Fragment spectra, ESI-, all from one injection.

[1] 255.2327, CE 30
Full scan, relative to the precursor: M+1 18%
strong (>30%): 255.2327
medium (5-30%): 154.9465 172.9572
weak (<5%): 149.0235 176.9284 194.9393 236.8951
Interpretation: Likely formula C16H32O2 ([M-H]-, ion C16H31O2-). RT = 1.0 min

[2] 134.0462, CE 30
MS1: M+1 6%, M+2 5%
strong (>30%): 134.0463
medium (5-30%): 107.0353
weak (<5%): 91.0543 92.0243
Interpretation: Likely Adenine, Nc1nc[nH]c2ncnc1-2 (C5H5N5, [M-H]-). RT = 1.0 min.
Peak assignments: m/z 134.0463 C5H4N5- (precursor); m/z 107.0353 C4H3N4- (loss of HCN); m/z 92.0243 C4H2N3- (loss of CH2N2)
Chance of each structure for C5H5N5 [M-H]-: Adenine, Nc1nc[nH]c2ncnc1-2 (0.74); 1,6-dihydroimidazo[4,5-e][1,2,4]triazepine, C1=NNC=Nc2nc[nH]c21 (0.07); 2-Aminopurine, Nc1ncc2[nH]cnc2n1 (0.05); 3H-imidazo[4,5-b]pyrazin-5-amine, Nc1cnc2nc[nH]c2n1 (0.05); something else (0.09)

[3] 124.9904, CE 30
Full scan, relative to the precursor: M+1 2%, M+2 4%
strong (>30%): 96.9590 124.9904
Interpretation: Likely formula C2H6O4S ([M-H]-, ion C2H5O4S-). This scan alone may not settle the call. RT = 1.0 min.
Peak assignments: m/z 124.9904 C2H5O4S- (precursor); m/z 96.9590 HO4S- (loss of C2H4)
Chance of each structure for C2H6O4S [M-H]-: Isethionic acid, O=S(=O)(O)CCO (0.39); Ethyl sulfate, CCOS(=O)(=O)O (0.15); something else (0.46)

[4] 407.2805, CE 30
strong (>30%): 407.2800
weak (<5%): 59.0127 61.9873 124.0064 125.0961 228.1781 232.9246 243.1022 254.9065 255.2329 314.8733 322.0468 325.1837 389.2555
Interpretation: Best ion formula, uncertain: C24H39O5-. This scan alone may not settle the call. RT = 1.0 min

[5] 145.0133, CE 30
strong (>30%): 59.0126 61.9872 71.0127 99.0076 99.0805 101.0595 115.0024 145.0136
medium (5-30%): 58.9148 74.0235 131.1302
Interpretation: Composition C5H5O5-; not identified further. The spectrum may be mixed. RT = 1.0 min.
Peak assignments: m/z 145.0136 C5H5O5- (precursor); m/z 115.0024 C4H3O4- (loss of CH2O); m/z 99.0076 C4H3O3- (loss of CH2O2); m/z 71.0127 C3H3O2- (loss of C2H2O3); m/z 59.0126 C2H3O2- (loss of C3H2O3)

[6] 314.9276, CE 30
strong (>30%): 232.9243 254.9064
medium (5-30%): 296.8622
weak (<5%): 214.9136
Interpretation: Reads as inorganic or metal-containing ion. RT = 1.0 min

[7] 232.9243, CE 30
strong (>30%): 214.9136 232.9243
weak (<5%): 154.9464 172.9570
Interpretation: Reads as inorganic or metal-containing ion. RT = 1.0 min

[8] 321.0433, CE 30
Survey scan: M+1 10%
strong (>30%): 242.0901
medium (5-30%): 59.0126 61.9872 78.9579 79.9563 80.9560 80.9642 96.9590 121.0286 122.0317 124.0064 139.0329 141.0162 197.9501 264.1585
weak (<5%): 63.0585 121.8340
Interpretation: Best ion formula, uncertain: C15H13O6S-. This scan alone may not settle the call. Some main peaks are unassigned, so the spectrum may be mixed. RT = 1.0 min

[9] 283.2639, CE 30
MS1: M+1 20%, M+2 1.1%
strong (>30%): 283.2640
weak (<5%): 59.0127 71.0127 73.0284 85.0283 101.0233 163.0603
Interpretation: Likely formula C18H36O2 ([M-H]-, ion C18H35O2-). RT = 1.0 min

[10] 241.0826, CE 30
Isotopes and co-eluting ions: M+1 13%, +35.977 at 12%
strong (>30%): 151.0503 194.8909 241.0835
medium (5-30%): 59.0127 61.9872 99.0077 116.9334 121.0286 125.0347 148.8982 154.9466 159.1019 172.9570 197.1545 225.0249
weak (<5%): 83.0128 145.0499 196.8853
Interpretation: No confident formula. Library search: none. RT = 1.1 min

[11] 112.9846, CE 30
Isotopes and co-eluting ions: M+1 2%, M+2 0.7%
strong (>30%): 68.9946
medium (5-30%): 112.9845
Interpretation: Likely Trifluoroacetic acid, O=C(O)C(F)(F)F (C2HF3O2, [M-H]-). Likely class: Carboxylic acids and derivatives. This scan alone may not settle the call. RT = 1.1 min.
Peak assignments: m/z 112.9845 C2F3O2- (precursor); m/z 68.9946 CF3- (loss of CO2)
Chance of each structure for C2HF3O2 [M-H]-: Trifluoroacetic acid, O=C(O)C(F)(F)F (0.78); something else (0.22)

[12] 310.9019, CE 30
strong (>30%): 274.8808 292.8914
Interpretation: Reads as inorganic or metal-containing ion. This scan alone may not settle the call. RT = 1.1 min

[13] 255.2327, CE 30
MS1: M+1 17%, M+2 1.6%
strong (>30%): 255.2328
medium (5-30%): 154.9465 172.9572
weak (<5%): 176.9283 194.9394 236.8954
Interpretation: Likely formula C16H32O2 ([M-H]-, ion C16H31O2-). RT = 1.1 min

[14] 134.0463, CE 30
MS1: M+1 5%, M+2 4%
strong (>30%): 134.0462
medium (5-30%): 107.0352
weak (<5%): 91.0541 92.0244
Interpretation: Likely Adenine, Nc1nc[nH]c2ncnc1-2 (C5H5N5, [M-H]-). RT = 1.1 min.
Peak assignments: m/z 134.0462 C5H4N5- (precursor); m/z 107.0352 C4H3N4- (loss of HCN); m/z 92.0244 C4H2N3- (loss of CH2N2)
Chance of each structure for C5H5N5 [M-H]-: Adenine, Nc1nc[nH]c2ncnc1-2 (0.74); 1,6-dihydroimidazo[4,5-e][1,2,4]triazepine, C1=NNC=Nc2nc[nH]c21 (0.07); 2-Aminopurine, Nc1ncc2[nH]cnc2n1 (0.05); 3H-imidazo[4,5-b]pyrazin-5-amine, Nc1cnc2nc[nH]c2n1 (0.05); something else (0.09)

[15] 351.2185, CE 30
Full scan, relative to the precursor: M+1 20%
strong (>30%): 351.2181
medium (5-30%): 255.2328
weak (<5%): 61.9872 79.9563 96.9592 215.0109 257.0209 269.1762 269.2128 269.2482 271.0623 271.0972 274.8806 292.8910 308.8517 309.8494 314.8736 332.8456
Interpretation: Candidate ion formulas, none certain: C20H31O5-, score 0.60. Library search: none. RT = 1.1 min

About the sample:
Source: Mus musculus
Acquired on: Thermo Q Exactive HF-X Orbitrap
This injection: method: HILIC negative mode; genotype: wild type; material: Liver; extract: acetonitrile/methanol/water 4/4/2; treatment: fed (control); chromatography: HILIC; Merck ZIC-HILIC (2.1x100 mm, 3.5 μm)
Data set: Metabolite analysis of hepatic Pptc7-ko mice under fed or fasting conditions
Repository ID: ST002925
